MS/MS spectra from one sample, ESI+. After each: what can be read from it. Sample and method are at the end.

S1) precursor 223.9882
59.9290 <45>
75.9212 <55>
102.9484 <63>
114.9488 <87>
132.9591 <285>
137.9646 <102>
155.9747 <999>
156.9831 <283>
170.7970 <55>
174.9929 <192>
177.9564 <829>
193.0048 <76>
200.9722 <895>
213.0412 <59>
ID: Likely inorganic or metal-containing ion. Confidence 0.80. Retention time: 44.6 min.

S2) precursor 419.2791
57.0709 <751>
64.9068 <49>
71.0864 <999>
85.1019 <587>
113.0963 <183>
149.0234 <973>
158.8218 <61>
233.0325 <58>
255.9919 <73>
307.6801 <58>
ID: Unassigned. Retention time: 44.6 min.

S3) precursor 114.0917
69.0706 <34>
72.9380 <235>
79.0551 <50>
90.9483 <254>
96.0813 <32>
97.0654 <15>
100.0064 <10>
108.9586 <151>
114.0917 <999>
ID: Best ion formula, uncertain: C6H12NO+. Retention time: 44.6 min.

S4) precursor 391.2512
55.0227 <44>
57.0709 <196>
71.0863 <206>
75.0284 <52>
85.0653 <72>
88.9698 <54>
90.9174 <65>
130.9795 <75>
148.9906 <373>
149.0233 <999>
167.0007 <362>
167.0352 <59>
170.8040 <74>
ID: Not annotated. Retention time: 44.7 min.

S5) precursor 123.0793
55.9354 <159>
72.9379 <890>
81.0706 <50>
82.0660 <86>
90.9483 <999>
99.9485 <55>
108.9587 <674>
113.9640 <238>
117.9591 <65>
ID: Best ion formula, uncertain: C8H11O+. Retention time: 44.9 min.

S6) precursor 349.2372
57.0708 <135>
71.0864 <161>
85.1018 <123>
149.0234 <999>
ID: Tentatively 2-O-(8-methylnonyl) 1-O-propyl benzene-1,2-dicarboxylate, CCCOC(=O)c1ccccc1C(=O)OCCCCCCCC(C)C or a related isomer (C21H32O4, [M+H]+). Likely class: Benzene and substituted derivatives. Confidence 0.51. Retention time: 45.0 min.
Peaks:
57.0708: C4H9+
71.0864: C5H11+
85.1018: C6H13+
149.0234: C8H5O3+

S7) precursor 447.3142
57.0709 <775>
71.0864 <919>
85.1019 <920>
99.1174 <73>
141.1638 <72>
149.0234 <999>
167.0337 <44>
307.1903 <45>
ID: Unknown. Retention time: 45.0 min.

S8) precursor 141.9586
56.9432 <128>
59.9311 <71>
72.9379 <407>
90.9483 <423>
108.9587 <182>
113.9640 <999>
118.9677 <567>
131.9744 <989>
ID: Likely inorganic or metal-containing ion. Confidence 0.80. Retention time: 45.1 min.

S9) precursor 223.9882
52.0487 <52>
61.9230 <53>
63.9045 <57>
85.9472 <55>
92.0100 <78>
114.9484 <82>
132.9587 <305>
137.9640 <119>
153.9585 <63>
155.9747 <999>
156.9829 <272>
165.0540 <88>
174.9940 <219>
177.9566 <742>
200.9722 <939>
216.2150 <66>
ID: Likely inorganic or metal-containing ion. Confidence 0.80. Retention time: 45.3 min.

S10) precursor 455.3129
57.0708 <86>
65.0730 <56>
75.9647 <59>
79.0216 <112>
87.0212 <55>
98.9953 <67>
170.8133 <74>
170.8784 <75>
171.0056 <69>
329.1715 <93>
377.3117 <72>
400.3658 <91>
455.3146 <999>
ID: Composition C27H44NaO4+; not identified further. This ion alone may not settle the call. Retention time: 45.7 min.

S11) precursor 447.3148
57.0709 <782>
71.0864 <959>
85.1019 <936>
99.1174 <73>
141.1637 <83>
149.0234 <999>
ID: No confident match or formula. Retention time: 45.8 min.

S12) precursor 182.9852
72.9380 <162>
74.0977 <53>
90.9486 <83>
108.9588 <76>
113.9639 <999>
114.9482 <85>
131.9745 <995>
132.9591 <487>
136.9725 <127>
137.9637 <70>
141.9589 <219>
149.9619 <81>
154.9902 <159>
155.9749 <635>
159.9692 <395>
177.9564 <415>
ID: Likely inorganic or metal-containing ion. Confidence 0.80. Retention time: 46.2 min.

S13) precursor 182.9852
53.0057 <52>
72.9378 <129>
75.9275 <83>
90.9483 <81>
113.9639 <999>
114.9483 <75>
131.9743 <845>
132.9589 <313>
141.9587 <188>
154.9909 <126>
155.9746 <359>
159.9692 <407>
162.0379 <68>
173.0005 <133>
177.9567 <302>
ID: Likely inorganic or metal-containing ion. Confidence 0.80. Retention time: 46.7 min.

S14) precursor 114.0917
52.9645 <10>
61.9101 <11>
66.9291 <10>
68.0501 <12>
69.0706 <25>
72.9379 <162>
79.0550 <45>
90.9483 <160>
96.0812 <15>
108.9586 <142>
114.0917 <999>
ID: Best ion formula, uncertain: C6H12NO+. Retention time: 47.3 min.

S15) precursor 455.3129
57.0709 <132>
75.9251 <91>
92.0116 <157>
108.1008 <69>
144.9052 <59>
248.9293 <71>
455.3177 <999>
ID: Composition C27H44NaO4+; not identified further. This ion alone may not settle the call. Retention time: 47.4 min.

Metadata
Acquired on: Q Exactive
Run details: run type: blank; method: iterative inclusion list acquisition
Project: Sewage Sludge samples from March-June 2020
